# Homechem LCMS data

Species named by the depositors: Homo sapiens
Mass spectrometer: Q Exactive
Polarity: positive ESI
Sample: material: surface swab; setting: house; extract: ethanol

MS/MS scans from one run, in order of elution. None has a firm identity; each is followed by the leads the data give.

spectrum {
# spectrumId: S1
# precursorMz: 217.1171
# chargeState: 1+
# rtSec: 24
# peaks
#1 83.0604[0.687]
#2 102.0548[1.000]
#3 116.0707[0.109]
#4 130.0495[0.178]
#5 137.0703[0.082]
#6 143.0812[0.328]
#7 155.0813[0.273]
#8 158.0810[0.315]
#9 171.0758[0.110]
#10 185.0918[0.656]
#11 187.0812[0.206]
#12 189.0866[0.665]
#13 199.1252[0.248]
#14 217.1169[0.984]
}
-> Best ion formula, uncertain: C9H17N2O4+. This scan alone may not settle the call.
Possible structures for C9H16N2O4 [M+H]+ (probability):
  N-acetyltheanine, CCNC(=O)CCC(NC(C)=O)C(=O)O: 0.29
  something else: 0.71
Assigned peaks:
  m/z 217.1169 C9H17N2O4+ precursor
  m/z 189.0866 C7H13N2O4+ (C2H4 lost)
  m/z 185.0918 C8H13N2O3+ (CH4O lost)
  m/z 171.0758 C7H11N2O3+ (C2H6O lost)
  m/z 158.0810 C7H12NO3+ (C2H5NO lost)
  m/z 155.0813 C7H11N2O2+ (C2H6O2 lost)
  m/z 143.0812 C6H11N2O2+ (C3H6O2 lost)
  m/z 137.0703 C7H9N2O+ (C2H8O3 lost)
  m/z 130.0495 C5H8NO3+ (C4H9NO lost)
  m/z 116.0707 C5H10NO2+ (C4H7NO2 lost)
  m/z 102.0548 C4H8NO2+ (C5H9NO2 lost)
  m/z 83.0604 C4H7N2+ (C5H10O4 lost)

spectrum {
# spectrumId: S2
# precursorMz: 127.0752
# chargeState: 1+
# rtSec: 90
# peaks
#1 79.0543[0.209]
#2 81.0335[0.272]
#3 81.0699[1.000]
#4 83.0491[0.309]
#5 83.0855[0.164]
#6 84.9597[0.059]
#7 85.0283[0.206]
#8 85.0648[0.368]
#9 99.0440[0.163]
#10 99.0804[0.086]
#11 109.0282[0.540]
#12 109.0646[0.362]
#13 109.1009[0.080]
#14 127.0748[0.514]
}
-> Ion C7H11O2+, likely [M+H]+ of C7H10O2; structure open.
Possible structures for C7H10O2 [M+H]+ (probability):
  2-oxohept-3-enal, CCCC=CC(=O)C=O: 0.04
  5-propylfuran-3-one, CCCC1=CC(=O)CO1: 0.04
  2-propylbut-2-enedial, CCCC(C=O)=CC=O: 0.04
  4-oxohept-2-enal, CCCC(=O)C=CC=O: 0.04
  something else: 0.84
Assigned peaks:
  m/z 127.0748 C7H11O2+ precursor
  m/z 109.0646 C7H9O+ (H2O lost)
  m/z 99.0804 C6H11O+ (CO lost)
  m/z 99.0440 C5H7O2+ (C2H4 lost)
  m/z 85.0648 C5H9O+ (C2H2O lost)
  m/z 85.0283 C4H5O2+ (C3H6 lost)
  m/z 83.0855 C6H11+ (CO2 lost)
  m/z 83.0491 C5H7O+ (C2H4O lost)
  m/z 81.0699 C6H9+ (CH2O2 lost)
  m/z 81.0335 C5H5O+ (C2H6O lost)
  m/z 79.0543 C6H7+ (CH4O2 lost)

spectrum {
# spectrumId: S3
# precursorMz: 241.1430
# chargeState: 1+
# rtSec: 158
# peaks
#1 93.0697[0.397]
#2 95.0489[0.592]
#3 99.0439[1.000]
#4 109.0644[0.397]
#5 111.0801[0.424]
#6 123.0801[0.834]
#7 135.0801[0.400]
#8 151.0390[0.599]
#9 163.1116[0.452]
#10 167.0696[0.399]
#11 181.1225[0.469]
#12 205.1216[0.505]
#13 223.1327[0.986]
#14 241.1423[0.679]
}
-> Ion C13H21O4+, likely [M+H]+ of C13H20O4; structure open. This scan alone may not settle the call.
Assigned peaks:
  m/z 241.1423 C13H21O4+ precursor
  m/z 223.1327 C13H19O3+ (H2O lost)
  m/z 205.1216 C13H17O2+ (2 H2O lost)
  m/z 181.1225 C11H17O2+ (C2H4O2 lost)
  m/z 167.0696 C9H11O3+ (C4H10O lost)
  m/z 163.1116 C11H15O+ (C2H6O3 lost)
  m/z 111.0801 C7H11O+ (C6H10O3 lost)
  m/z 109.0644 C7H9O+ (C6H12O3 lost)
  m/z 99.0439 C5H7O2+ (C8H14O2 lost)
  m/z 95.0489 C6H7O+ (C7H14O3 lost)
  m/z 93.0697 C7H9+ (C6H12O4 lost)

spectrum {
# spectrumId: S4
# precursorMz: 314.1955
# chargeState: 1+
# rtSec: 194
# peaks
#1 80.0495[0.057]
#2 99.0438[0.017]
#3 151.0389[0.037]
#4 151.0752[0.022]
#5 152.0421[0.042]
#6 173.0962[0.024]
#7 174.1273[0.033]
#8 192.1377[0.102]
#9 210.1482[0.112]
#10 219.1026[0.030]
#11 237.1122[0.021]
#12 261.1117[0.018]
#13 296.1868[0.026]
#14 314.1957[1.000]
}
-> Candidate ion formulas, none certain: C16H28NO5+ (score 0.77, explains 70%). Top candidate: [M+H]+ of C16H27NO5. If C16H28NO5+: assigned ions: 237.1122 C13H17O4+, 210.1482 C12H20NO2+, 192.1377 C12H18NO+, 151.0752 C9H11O2+, 151.0389 C8H7O3+, 99.0438 C5H7O2+, 80.0495 C5H6N+. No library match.

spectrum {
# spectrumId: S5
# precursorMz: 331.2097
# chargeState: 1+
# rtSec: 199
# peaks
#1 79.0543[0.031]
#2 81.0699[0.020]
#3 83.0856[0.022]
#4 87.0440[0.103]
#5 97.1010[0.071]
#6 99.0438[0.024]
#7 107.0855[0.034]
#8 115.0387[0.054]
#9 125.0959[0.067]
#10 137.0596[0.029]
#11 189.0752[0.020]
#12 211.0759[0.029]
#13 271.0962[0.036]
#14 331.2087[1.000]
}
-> Best ion formula, uncertain: C13H27N6O4+. This spectrum alone may not be enough to confirm it.
Assigned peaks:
  m/z 331.2087 C13H27N6O4+ precursor
  m/z 137.0596 C8H9O2+ (C5H18N6O2 lost)
  m/z 115.0387 C5H7O3+
  m/z 107.0855 C8H11+
  m/z 99.0438 C5H7O2+
  m/z 97.1010 C7H13+
  m/z 87.0440 C4H7O2+
  m/z 83.0856 C6H11+
  m/z 81.0699 C6H9+
  m/z 79.0543 C6H7+

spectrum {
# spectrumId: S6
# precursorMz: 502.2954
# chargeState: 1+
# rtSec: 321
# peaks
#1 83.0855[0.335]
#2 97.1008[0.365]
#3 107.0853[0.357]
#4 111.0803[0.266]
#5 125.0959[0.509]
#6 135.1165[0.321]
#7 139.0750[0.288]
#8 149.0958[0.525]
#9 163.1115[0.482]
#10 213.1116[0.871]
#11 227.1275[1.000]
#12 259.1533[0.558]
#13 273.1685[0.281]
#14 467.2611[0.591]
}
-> Small ions: 163.1115 C11H15O+, 149.0958 C10H13O+, 135.1165 C10H15+, 111.0803 C7H11O+, 107.0853 C8H11+, 97.1008 C7H13+, 83.0855 C6H11+. No formula scored well. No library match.

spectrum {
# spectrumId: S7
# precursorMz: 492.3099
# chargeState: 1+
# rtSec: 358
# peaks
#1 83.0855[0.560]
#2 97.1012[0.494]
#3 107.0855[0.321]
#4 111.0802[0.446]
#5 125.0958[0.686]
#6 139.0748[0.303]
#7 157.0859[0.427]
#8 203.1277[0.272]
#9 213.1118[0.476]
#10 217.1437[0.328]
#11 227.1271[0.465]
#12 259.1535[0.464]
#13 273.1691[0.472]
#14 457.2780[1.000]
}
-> Small ions: 157.0859 C8H13O3+, 111.0802 C7H11O+, 107.0855 C8H11+, 97.1012 C7H13+, 83.0855 C6H11+. No formula scored well. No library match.

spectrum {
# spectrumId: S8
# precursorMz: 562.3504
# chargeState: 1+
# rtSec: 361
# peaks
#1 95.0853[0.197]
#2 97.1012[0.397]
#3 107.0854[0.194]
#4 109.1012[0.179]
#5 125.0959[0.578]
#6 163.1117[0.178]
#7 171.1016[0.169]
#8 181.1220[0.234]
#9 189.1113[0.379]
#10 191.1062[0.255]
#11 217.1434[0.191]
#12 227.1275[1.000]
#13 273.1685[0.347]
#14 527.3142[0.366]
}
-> Losses from the precursor: H2O + NH3 to 527.3142. Small ions: 171.1016 C9H15O3+, 163.1117 C11H15O+, 109.1012 C8H13+, 107.0854 C8H11+, 97.1012 C7H13+, 95.0853 C7H11+. Candidate ion formulas, none certain: C28H53NO8P+ (score 0.20, explains 100%); C35H48NO5+ (score 0.10, explains 96%). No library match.

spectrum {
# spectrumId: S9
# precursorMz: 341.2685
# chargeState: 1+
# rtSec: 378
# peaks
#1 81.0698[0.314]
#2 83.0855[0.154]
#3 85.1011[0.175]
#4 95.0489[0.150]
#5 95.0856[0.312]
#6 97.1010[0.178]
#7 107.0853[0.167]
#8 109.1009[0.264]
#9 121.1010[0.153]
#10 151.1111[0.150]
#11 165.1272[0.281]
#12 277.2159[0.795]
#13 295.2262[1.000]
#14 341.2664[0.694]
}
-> A weak lead: FA 18:2;O2 ethyl ester, C20H36O4, [M+H]+.
Assigned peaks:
  m/z 341.2664 C20H37O4+ precursor
  m/z 295.2262 C18H31O3+ (C2H6O lost)
  m/z 277.2159 C18H29O2+ (C2H8O2 lost)
  m/z 165.1272 C11H17O+ (C9H20O3 lost)
  m/z 151.1111 C10H15O+ (C10H22O3 lost)
  m/z 109.1009 C8H13+
  m/z 107.0853 C8H11+
  m/z 97.1010 C7H13+
  m/z 95.0856 C7H11+
  m/z 95.0489 C6H7O+
  m/z 85.1011 C6H13+
  m/z 83.0855 C6H11+
  m/z 81.0698 C6H9+

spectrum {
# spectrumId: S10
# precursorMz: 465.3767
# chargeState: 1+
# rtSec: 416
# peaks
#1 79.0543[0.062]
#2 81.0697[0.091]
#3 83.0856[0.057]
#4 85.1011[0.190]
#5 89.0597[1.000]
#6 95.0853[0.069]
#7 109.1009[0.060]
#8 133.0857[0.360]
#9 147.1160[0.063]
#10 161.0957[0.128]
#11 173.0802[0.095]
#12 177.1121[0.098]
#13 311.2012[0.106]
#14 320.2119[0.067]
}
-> [M+H]+ of C25H52O7; a weak lead is CCCCCCCCCCCCCOCCOCCOCCOCCOCCOCCO or something close to it.
Possible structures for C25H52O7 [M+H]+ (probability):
  CCCCCCCCCCOCC(C)OCC(C)OCC(C)OCCOCCOCCO (in silico): 0.09
  CCCCCCCCCCOCCOCCOCCOCCOCCOCCOC(C)C: 0.08
  CCCCCCCCCCCCCOCCOCCOCCOCCOCCOCCO: 0.07
  CCCCCCCCCCCOCC(C)OCC(C)OCCOCCOCCOCCO (in silico): 0.03
  something else: 0.73
Assigned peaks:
  m/z 173.0802 C8H13O4+
  m/z 161.0957 C11H13O+
  m/z 147.1160 C11H15+
  m/z 109.1009 C8H13+
  m/z 95.0853 C7H11+
  m/z 85.1011 C6H13+
  m/z 83.0856 C6H11+
  m/z 81.0697 C6H9+
  m/z 79.0543 C6H7+

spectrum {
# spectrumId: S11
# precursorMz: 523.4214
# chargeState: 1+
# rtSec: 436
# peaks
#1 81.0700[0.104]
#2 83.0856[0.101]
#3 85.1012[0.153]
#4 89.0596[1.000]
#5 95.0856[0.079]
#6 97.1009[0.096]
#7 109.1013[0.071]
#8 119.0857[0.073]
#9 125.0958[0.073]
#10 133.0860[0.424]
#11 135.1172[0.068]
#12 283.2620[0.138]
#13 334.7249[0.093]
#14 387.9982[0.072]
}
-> Ion C28H59O8+, likely [M+H]+ of C28H58O8; structure open. Likely class: Organooxygen compounds. This scan alone may not settle the call.
Possible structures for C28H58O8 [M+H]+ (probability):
  CCCCCCCCCCCCCCOCCOCCOCCOCCOCCOCCOCCO: 0.43
  something else: 0.57
Assigned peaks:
  m/z 283.2620 C18H35O2+
  m/z 135.1172 C10H15+
  m/z 119.0857 C9H11+
  m/z 109.1013 C8H13+
  m/z 97.1009 C7H13+
  m/z 95.0856 C7H11+
  m/z 85.1012 C6H13+
  m/z 83.0856 C6H11+
  m/z 81.0700 C6H9+
